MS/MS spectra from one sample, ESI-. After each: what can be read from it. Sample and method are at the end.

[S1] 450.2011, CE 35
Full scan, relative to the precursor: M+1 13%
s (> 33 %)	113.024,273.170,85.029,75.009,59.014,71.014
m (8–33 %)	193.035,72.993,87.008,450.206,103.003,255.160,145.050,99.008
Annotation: Small ions: 145.050 C6H9O4-, 113.024 C5H5O3-, 103.003 C3H3O4-, 99.008 C4H3O3-, 87.008 C3H3O3-, 85.029 C4H5O2-, 75.009 C2H3O3-, 72.993 C2HO3-, 71.014 C3H3O2-, 59.014 C2H3O2-. tR 6.7 min.

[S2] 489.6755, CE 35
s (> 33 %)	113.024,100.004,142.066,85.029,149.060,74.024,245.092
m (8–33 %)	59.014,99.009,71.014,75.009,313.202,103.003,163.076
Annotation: Small ions: 142.066 C10H8N-, 113.024 C5H5O3-, 103.003 C3H3O4-, 100.004 C3H2NO3-, 99.009 C4H3O3-, 85.029 C4H5O2-, 75.009 C2H3O3-, 74.024 C2H4NO2-, 71.014 C3H3O2-, 59.014 C2H3O2-. tR 6.7 min.

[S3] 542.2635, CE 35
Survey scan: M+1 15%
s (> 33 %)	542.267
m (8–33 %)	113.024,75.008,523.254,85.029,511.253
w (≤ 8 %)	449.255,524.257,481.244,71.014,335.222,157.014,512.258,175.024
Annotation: Small ions: 157.014 C6H5O5-, 113.024 C5H5O3-, 85.029 C4H5O2-, 75.008 C2H3O3-, 71.014 C3H3O2-. tR 6.8 min.

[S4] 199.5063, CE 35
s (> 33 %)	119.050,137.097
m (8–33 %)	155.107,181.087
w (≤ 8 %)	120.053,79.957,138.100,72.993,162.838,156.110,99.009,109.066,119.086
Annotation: No confident match or formula. tR 6.9 min.

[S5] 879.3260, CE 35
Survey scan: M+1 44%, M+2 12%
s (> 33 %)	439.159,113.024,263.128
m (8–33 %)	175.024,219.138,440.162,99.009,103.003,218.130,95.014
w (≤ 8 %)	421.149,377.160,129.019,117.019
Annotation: Best ion formula, uncertain: C42H55O20-. tR 6.9 min.
Annotated peaks: m/z 439.159 C21H27O10-; m/z 421.149 C21H25O9-; m/z 377.160 C20H25O7-; m/z 263.128 C15H19O4-; m/z 219.138 C14H19O2-; m/z 175.024 C6H7O6-; m/z 129.019 C5H5O4-; m/z 117.019 C4H5O4-; m/z 113.024 C5H5O3-; m/z 103.003 C3H3O4-; m/z 99.009 C4H3O3-; m/z 95.014 C5H3O2-

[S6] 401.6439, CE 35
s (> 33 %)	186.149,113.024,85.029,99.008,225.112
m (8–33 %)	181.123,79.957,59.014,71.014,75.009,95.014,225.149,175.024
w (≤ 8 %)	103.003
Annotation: Small ions: 113.024 C5H5O3-, 103.003 C3H3O4-, 99.008 C4H3O3-, 95.014 C5H3O2-, 85.029 C4H5O2-, 75.009 C2H3O3-, 71.014 C3H3O2-, 59.014 C2H3O2-. tR 6.9 min.

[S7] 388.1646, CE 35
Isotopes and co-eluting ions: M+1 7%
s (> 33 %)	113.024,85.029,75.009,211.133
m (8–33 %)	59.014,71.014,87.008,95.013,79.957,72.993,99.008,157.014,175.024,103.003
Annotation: Small ions: 157.014 C6H5O5-, 113.024 C5H5O3-, 103.003 C3H3O4-, 99.008 C4H3O3-, 95.013 C5H3O2-, 87.008 C3H3O3-, 85.029 C4H5O2-, 75.009 C2H3O3-, 72.993 C2HO3-, 71.014 C3H3O2-, 59.014 C2H3O2-. tR 6.9 min.

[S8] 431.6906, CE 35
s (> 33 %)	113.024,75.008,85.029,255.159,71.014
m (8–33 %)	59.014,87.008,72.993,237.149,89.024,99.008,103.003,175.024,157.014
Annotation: Small ions: 157.014 C6H5O5-, 113.024 C5H5O3-, 103.003 C3H3O4-, 99.008 C4H3O3-, 89.024 C3H5O3-, 87.008 C3H3O3-, 85.029 C4H5O2-, 75.008 C2H3O3-, 72.993 C2HO3-, 71.014 C3H3O2-, 59.014 C2H3O2-. tR 6.9 min.

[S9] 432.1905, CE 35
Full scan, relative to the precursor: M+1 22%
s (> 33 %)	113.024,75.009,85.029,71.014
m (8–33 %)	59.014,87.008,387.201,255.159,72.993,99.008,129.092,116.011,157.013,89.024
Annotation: Small ions: 157.013 C6H5O5-, 129.092 C7H13O2-, 113.024 C5H5O3-, 99.008 C4H3O3-, 89.024 C3H5O3-, 87.008 C3H3O3-, 85.029 C4H5O2-, 75.009 C2H3O3-, 72.993 C2HO3-, 71.014 C3H3O2-, 59.014 C2H3O2-. Tentative formulas, best first: C16H36NO8P2- 0.21. tR 6.9 min.

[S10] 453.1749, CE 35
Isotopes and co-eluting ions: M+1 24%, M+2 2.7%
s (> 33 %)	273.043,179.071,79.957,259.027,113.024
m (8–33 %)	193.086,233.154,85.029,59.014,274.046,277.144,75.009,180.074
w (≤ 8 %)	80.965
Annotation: The ion is C22H29O10-. tR 7.0 min.

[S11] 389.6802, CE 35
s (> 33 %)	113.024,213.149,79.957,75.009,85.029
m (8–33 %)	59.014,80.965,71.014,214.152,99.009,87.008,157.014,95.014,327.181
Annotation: Small ions: 157.014 C6H5O5-, 113.024 C5H5O3-, 99.009 C4H3O3-, 95.014 C5H3O2-, 87.008 C3H3O3-, 85.029 C4H5O2-, 75.009 C2H3O3-, 71.014 C3H3O2-, 59.014 C2H3O2-. tR 7.0 min.

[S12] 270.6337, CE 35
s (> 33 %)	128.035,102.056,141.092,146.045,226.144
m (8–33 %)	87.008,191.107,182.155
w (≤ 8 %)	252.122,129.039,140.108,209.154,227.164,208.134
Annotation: No confident match or formula. tR 7.0 min.

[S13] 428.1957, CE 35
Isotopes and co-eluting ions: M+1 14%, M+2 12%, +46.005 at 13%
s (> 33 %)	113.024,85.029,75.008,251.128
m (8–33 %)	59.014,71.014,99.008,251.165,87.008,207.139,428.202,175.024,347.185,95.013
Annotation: Small ions: 113.024 C5H5O3-, 99.008 C4H3O3-, 95.013 C5H3O2-, 87.008 C3H3O3-, 85.029 C4H5O2-, 75.008 C2H3O3-, 71.014 C3H3O2-, 59.014 C2H3O2-. Tentative formulas, best first: C17H36NO7P2- 0.41. tR 7.1 min.

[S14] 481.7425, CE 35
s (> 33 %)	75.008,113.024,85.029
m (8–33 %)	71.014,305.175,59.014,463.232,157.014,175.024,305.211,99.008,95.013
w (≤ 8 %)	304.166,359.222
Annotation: Small ions: 157.014 C6H5O5-, 113.024 C5H5O3-, 99.008 C4H3O3-, 95.013 C5H3O2-, 85.029 C4H5O2-, 75.008 C2H3O3-, 71.014 C3H3O2-, 59.014 C2H3O2-. tR 7.1 min.

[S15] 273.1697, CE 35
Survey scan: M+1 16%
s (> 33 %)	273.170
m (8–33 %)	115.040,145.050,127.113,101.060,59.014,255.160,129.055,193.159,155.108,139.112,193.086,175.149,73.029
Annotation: Tentatively the lipid FA 14:1;O3 (C14H26O5, [M-H]-). tR 7.1 min.
Annotated peaks: m/z 273.170 precursor; m/z 255.160 C14H23O4- loss of H2O; m/z 193.159 C13H21O- loss of CH4O4; m/z 193.086 C11H13O3- loss of C3H12O2; m/z 175.149 C13H19- loss of CH6O5; m/z 155.108 C9H15O2- loss of C5H10O3; m/z 145.050 C6H9O4- loss of C8H16O; m/z 139.112 C9H15O- loss of C5H10O4; m/z 129.055 C6H9O3- loss of C8H16O2; m/z 127.113 C8H15O- loss of C6H10O4; m/z 115.040 C5H7O3- loss of C9H18O2; m/z 101.060 C5H9O2- loss of C9H16O3; m/z 73.029 C3H5O2-; m/z 59.014 C2H3O2-

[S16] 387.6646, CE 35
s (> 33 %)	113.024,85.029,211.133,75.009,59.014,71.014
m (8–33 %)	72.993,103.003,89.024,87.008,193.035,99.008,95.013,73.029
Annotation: Small ions: 113.024 C5H5O3-, 103.003 C3H3O4-, 99.008 C4H3O3-, 95.013 C5H3O2-, 89.024 C3H5O3-, 87.008 C3H3O3-, 85.029 C4H5O2-, 75.009 C2H3O3-, 73.029 C3H5O2-, 72.993 C2HO3-, 71.014 C3H3O2-, 59.014 C2H3O2-. tR 7.1 min.

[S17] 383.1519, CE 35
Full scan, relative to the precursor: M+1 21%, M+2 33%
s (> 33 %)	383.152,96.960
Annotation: Ion C19H27O6S-, likely [M-H]- of C19H28O6S; structure open. Likely class: Steroids and steroid derivatives. This scan alone may not settle the call. tR 7.2 min.
Annotated peaks: m/z 383.152 precursor; m/z 96.960 HO4S-
Chance of each structure for C19H28O6S [M-H]-: 20% 3beta-sulfooxy-16alpha-hydroxy-androst-5-en-17-one, CC12CCC3C(CC=C4CC(OS(=O)(=O)O)CCC43C)C1CC(O)C2=O; 6% CC12CCC3C(C(O)C=C4CC(OS(=O)(=O)O)CCC43C)C1CCC2=O; 5% CC12CCC3C(CC=C4CC(O)(OS(=O)(=O)O)CCC43C)C1CCC2=O; 5% 11-ketoetiocholanolone sulfate, CC12CC(=O)C3C(CCC4CC(OS(=O)(=O)O)CCC43C)C1CCC2=O; 4% 19-hydroxy-17-oxoandrost-5-en-3-yl sulfuric acid, CC12CCC3C(CC=C4CC(OS(=O)(=O)O)CCC43CO)C1CCC2=O; 60% other

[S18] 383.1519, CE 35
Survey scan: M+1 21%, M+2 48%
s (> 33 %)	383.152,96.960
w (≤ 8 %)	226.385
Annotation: Ion C19H27O6S-, likely [M-H]- of C19H28O6S; structure open. Likely class: Steroids and steroid derivatives. This scan alone may not settle the call. tR 7.2 min.
Annotated peaks: m/z 383.152 precursor; m/z 96.960 HO4S-
Chance of each structure for C19H28O6S [M-H]-: 20% 3beta-sulfooxy-16alpha-hydroxy-androst-5-en-17-one, CC12CCC3C(CC=C4CC(OS(=O)(=O)O)CCC43C)C1CC(O)C2=O; 6% CC12CCC3C(C(O)C=C4CC(OS(=O)(=O)O)CCC43C)C1CCC2=O; 5% CC12CCC3C(CC=C4CC(O)(OS(=O)(=O)O)CCC43C)C1CCC2=O; 5% 11-ketoetiocholanolone sulfate, CC12CC(=O)C3C(CCC4CC(OS(=O)(=O)O)CCC43C)C1CCC2=O; 4% 19-hydroxy-17-oxoandrost-5-en-3-yl sulfuric acid, CC12CCC3C(CC=C4CC(OS(=O)(=O)O)CCC43CO)C1CCC2=O; 60% other

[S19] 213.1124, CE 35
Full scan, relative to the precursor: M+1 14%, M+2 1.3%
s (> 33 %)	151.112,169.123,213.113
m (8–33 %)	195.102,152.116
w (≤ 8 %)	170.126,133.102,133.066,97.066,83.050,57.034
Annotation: Tentatively the lipid FA 11:2;O2 (C11H18O4, [M-H]-). tR 7.2 min.
Annotated peaks: m/z 213.113 precursor; m/z 195.102 C11H15O3- loss of H2O; m/z 169.123 C10H17O2- loss of CO2; m/z 151.112 C10H15O- loss of CH2O3

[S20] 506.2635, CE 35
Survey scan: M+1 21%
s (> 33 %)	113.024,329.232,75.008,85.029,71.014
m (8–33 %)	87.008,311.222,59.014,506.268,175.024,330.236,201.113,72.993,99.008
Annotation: Tentative formulas, best first: C20H46NO9P2- 0.67. If C20H46NO9P2-: main product ions: 329.232 C18H33O5-, 311.222 C18H31O4-, 201.113 C10H17O4-, 175.024 C6H7O6-, 113.024 C5H5O3-, 99.008 C4H3O3-, 87.008 C3H3O3-, 85.029 C4H5O2-, 75.008 C2H3O3-, 72.993 C2HO3-, 71.014 C3H3O2-, 59.014 C2H3O2-. tR 7.2 min.

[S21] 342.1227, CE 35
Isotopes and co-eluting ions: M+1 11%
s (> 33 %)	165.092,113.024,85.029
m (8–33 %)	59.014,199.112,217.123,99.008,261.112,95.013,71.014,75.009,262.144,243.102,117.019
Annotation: Small ions: 165.092 C10H13O2-, 117.019 C4H5O4-, 113.024 C5H5O3-, 99.008 C4H3O3-, 95.013 C5H3O2-, 85.029 C4H5O2-, 75.009 C2H3O3-, 71.014 C3H3O2-, 59.014 C2H3O2-. Tentative formulas, best first: C12H26NO6P2- 0.46. tR 7.2 min.

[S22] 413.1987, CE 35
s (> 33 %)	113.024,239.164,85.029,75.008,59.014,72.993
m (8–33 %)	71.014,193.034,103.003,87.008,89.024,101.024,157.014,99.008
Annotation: Tentative formulas, best first: C21H33O6S- 0.86. Top candidate: [M-H]- of C21H34O6S. If C21H33O6S-: assigned ions: 239.164 C14H23O3-, 157.014 C6H5O5-, 113.024 C5H5O3-, 103.003 C3H3O4-, 101.024 C4H5O3-, 99.008 C4H3O3-, 89.024 C3H5O3-, 87.008 C3H3O3-, 85.029 C4H5O2-, 75.008 C2H3O3-, 72.993 C2HO3-, 71.014 C3H3O2-, 59.014 C2H3O2-. The spectrum may be mixed. tR 7.3 min.

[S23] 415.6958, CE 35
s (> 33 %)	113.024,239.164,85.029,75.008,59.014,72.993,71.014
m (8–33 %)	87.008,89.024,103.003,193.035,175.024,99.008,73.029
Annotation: Small ions: 113.024 C5H5O3-, 103.003 C3H3O4-, 99.008 C4H3O3-, 89.024 C3H5O3-, 87.008 C3H3O3-, 85.029 C4H5O2-, 75.008 C2H3O3-, 73.029 C3H5O2-, 72.993 C2HO3-, 71.014 C3H3O2-, 59.014 C2H3O2-. tR 7.3 min.

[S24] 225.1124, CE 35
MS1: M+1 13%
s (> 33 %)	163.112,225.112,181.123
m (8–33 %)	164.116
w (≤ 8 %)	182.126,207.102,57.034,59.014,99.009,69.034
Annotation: Tentatively the lipid FA 12:3;O2 (C12H18O4, [M-H]-). tR 7.3 min.
Annotated peaks: m/z 225.112 precursor; m/z 181.123 C11H17O2- loss of CO2; m/z 163.112 C11H15O- loss of CH2O3

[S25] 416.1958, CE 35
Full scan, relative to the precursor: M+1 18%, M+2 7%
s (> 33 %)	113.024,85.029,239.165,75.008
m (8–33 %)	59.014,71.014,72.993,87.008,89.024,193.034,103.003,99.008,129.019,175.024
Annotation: Small ions: 129.019 C5H5O4-, 113.024 C5H5O3-, 103.003 C3H3O4-, 99.008 C4H3O3-, 89.024 C3H5O3-, 87.008 C3H3O3-, 85.029 C4H5O2-, 75.008 C2H3O3-, 72.993 C2HO3-, 71.014 C3H3O2-, 59.014 C2H3O2-. Tentative formulas, best first: C16H36NO7P2- 0.36. tR 7.4 min.

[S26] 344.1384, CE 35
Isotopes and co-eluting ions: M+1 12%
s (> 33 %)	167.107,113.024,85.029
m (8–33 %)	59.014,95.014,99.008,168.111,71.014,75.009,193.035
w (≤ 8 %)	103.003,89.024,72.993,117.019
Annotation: Small ions: 167.107 C10H15O2-, 117.019 C4H5O4-, 113.024 C5H5O3-, 103.003 C3H3O4-, 99.008 C4H3O3-, 95.014 C5H3O2-, 89.024 C3H5O3-, 85.029 C4H5O2-, 75.009 C2H3O3-, 72.993 C2HO3-, 71.014 C3H3O2-, 59.014 C2H3O2-. Tentative formulas, best first: C12H28NO6P2- 0.39. tR 7.4 min.

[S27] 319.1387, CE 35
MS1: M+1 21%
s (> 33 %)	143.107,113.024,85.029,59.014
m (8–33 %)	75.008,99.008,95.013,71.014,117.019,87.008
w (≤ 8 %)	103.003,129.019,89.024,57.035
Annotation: Tentatively Valproic acid acyl-glucuronide, CCCC(CCC)C(=O)OC1OC(C(=O)O)C(O)C(O)C1O or a related isomer (C14H24O8, [M-H]-). Likely class: Organooxygen compounds. tR 7.4 min.
Annotated peaks: m/z 143.107 C8H15O2- loss of C6H8O6; m/z 129.019 C5H5O4- loss of C9H18O4; m/z 117.019 C4H5O4-; m/z 113.024 C5H5O3-; m/z 103.003 C3H3O4-; m/z 99.008 C4H3O3-; m/z 95.013 C5H3O2-; m/z 89.024 C3H5O3-; m/z 87.008 C3H3O3-; m/z 85.029 C4H5O2-; m/z 75.008 C2H3O3-; m/z 71.014 C3H3O2-; m/z 59.014 C2H3O2-; m/z 57.035 C3H5O-
Chance of each structure for C14H24O8 [M-H]-: 26% Valproic acid acyl-glucuronide, CCCC(CCC)C(=O)OC1OC(C(=O)O)C(O)C(O)C1O; 5% Octanoylglucuronide, CCCCCCCC(=O)OC1OC(C(=O)O)C(O)C(O)C1O; 69% other

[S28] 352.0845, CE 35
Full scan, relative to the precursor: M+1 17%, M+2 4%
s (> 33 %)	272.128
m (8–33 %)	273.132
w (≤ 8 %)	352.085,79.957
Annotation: Ion C16H18NO6S-, likely [M-H]- of C16H19NO6S; structure open. tR 7.4 min.
Annotated peaks: m/z 352.085 precursor; m/z 272.128 C16H18NO3- loss of SO3

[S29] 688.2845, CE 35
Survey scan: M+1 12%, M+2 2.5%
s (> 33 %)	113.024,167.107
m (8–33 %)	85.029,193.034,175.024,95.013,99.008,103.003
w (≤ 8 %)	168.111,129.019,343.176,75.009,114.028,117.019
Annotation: Small ions: 129.019 C5H5O4-, 113.024 C5H5O3-, 103.003 C3H3O4-, 99.008 C4H3O3-, 95.013 C5H3O2-, 85.029 C4H5O2-. Tentative formulas, best first: C37H42N3O10- 0.27. tR 7.4 min.

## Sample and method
Acquired on: Thermo Orbitrap Exploris 480
Preparation in this study: Urine mixed 1:1 with acetonitrile, centrifuged, vacuum-dried, redissolved in 2% acetonitrile. Reversed-phase UPLC HSS C18 with Thermo Orbitrap Exploris 480.
Run type: pooled QC
Sample: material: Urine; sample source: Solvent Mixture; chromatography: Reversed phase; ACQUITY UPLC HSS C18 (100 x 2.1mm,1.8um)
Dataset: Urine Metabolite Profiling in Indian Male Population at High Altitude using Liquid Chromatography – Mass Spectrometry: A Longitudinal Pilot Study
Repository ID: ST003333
